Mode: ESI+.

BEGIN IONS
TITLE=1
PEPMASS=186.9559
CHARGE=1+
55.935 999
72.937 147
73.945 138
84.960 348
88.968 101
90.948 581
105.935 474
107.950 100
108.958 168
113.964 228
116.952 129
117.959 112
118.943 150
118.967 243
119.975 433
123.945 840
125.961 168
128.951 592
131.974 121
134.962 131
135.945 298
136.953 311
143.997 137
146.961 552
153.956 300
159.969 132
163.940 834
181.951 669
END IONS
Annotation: Likely inorganic or metal-containing ion. (p = 0.80). It comes off at 12.9 min.

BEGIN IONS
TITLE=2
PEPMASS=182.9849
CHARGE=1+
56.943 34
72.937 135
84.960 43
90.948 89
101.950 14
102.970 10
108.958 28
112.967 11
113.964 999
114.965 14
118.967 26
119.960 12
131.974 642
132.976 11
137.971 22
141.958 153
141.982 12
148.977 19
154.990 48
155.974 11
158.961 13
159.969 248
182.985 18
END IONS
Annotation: Likely inorganic or metal-containing ion. (p = 0.80). It comes off at 13.0 min.

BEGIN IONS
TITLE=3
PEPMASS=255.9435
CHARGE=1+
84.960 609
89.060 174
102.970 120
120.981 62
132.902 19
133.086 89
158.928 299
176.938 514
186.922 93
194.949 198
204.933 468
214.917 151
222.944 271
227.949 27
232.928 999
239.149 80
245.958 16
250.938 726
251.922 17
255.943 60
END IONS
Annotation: Likely inorganic or metal-containing ion. (p = 0.80). It comes off at 13.0 min.

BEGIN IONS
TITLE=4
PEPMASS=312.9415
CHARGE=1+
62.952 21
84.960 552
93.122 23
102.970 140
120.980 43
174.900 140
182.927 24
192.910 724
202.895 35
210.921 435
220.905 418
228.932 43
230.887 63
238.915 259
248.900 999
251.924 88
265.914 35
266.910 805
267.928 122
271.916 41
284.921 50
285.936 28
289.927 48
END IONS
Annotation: Likely inorganic or metal-containing ion. (p = 0.80). It comes off at 13.0 min.

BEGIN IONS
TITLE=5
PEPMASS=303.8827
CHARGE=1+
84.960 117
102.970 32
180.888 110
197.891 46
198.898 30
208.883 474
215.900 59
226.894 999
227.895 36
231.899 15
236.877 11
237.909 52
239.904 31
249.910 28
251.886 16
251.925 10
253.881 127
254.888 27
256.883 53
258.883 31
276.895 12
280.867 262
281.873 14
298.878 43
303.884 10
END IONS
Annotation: Likely inorganic or metal-containing ion. (p = 0.80). It comes off at 13.0 min.

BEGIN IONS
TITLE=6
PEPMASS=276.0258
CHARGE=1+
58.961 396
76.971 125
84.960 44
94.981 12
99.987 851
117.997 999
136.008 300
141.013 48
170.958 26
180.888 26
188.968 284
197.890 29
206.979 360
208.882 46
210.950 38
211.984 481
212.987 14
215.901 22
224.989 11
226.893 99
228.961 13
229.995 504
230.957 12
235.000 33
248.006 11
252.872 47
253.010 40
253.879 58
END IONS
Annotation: Likely inorganic or metal-containing ion. (p = 0.80). It comes off at 13.0 min.

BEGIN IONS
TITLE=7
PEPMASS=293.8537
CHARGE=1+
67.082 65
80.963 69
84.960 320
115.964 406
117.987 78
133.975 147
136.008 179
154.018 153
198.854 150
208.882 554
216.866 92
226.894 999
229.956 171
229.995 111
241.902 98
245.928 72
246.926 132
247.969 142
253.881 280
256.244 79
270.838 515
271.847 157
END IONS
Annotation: Likely inorganic or metal-containing ion. (p = 0.80). It comes off at 13.0 min.

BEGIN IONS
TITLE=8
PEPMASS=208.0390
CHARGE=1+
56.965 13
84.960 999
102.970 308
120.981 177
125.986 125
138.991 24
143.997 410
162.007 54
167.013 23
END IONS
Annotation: Reads as calcium adduct ion (CaC7H10N3O2+). (p = 0.80). It comes off at 13.0 min.

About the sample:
Source: Homo sapiens
MS platform: Q Exactive
Run details: dose: dilution factor 0.25; method: C18 Polar column, Q Exactive, LC-MS/MS; extract: 80% ethanol; material: serum (NIST SRM 1950)
Dataset: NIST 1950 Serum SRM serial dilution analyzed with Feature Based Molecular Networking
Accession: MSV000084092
